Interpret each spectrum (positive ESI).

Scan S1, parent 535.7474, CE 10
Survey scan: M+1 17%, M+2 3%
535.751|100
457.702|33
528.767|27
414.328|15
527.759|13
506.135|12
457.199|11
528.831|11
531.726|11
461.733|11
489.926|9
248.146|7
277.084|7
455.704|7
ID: Likely multiply charged ion. Another ion of the same compound would help confirm this. Eluted at 284 s.

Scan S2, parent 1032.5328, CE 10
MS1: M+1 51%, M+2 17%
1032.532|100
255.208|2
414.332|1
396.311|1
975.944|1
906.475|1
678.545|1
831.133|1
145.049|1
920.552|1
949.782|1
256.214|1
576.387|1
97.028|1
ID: Best ion formula, uncertain: C50H82NO21+. Eluted at 283 s.

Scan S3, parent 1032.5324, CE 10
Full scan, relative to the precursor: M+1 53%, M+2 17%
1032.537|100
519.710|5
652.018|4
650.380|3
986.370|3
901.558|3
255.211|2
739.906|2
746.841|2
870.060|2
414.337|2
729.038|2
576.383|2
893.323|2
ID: Best ion formula, uncertain: C50H82NO21+. This scan alone may not settle the call. Eluted at 285 s.

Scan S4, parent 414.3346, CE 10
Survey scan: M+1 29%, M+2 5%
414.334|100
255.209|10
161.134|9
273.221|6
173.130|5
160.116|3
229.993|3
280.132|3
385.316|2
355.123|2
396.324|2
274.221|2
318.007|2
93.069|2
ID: Best ion formula, uncertain: C27H44NO2+. Eluted at 284 s.

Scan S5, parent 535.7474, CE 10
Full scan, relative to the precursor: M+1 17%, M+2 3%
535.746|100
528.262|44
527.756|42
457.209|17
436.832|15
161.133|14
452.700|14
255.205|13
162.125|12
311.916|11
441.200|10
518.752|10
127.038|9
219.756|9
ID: Likely multiply charged ion. Another ion of the same compound would help confirm this. Eluted at 283 s.

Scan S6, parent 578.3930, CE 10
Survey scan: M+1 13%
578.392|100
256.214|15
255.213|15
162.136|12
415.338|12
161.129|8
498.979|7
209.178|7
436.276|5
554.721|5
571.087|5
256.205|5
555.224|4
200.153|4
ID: Unknown. Eluted at 284 s.

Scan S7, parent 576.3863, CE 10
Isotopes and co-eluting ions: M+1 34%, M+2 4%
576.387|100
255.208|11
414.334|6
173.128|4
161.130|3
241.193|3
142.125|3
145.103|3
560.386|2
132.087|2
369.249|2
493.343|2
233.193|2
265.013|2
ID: Best ion formula, uncertain: C33H54NO7+. Eluted at 285 s.

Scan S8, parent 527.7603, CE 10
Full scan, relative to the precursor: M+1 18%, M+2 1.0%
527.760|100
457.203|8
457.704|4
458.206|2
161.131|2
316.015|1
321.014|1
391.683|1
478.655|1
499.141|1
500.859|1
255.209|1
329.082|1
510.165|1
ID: Likely multiply charged ion. Another ion of the same compound would help confirm this. Eluted at 283 s.

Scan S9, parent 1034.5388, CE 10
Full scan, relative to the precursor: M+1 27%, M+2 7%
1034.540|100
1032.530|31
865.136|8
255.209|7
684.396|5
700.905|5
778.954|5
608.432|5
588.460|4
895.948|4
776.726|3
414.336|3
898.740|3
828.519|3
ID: Best ion formula, uncertain: C50H82NO21+. The selected precursor is its M+2 isotope peak. Eluted at 284 s.

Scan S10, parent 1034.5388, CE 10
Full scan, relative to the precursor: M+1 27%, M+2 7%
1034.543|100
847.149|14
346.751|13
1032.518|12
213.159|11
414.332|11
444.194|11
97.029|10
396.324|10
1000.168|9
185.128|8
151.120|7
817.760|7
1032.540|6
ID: Best ion formula, uncertain: C50H82NO21+. The selected precursor is its M+2 isotope peak. Eluted at 285 s.

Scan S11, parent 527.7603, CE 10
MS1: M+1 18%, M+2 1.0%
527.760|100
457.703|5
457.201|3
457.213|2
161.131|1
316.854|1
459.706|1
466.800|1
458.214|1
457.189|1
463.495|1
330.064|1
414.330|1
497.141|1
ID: Likely multiply charged ion. Another ion of the same compound would help confirm this. Eluted at 284 s.

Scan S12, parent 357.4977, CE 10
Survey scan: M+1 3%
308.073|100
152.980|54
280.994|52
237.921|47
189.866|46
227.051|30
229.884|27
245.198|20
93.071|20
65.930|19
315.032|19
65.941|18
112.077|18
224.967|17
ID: Likely multiply charged ion. Another ion of the same compound would help confirm this. Eluted at 284 s.

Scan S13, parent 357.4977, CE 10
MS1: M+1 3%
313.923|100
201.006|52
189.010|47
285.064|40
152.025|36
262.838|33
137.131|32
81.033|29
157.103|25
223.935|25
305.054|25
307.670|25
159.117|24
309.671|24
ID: Likely multiply charged ion. Another ion of the same compound would help confirm this. Eluted at 284 s.

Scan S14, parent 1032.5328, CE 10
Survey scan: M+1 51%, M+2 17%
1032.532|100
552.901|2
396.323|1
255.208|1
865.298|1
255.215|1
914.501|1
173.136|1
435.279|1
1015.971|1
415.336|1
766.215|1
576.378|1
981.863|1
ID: Best ion formula, uncertain: C50H82NO21+. Eluted at 284 s.

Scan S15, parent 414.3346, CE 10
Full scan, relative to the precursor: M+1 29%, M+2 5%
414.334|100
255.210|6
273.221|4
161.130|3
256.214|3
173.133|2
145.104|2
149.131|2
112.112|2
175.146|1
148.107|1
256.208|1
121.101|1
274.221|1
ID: Best ion formula, uncertain: C27H44NO2+. Eluted at 283 s.

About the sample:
MS platform: Waters SYNAPT G2-S
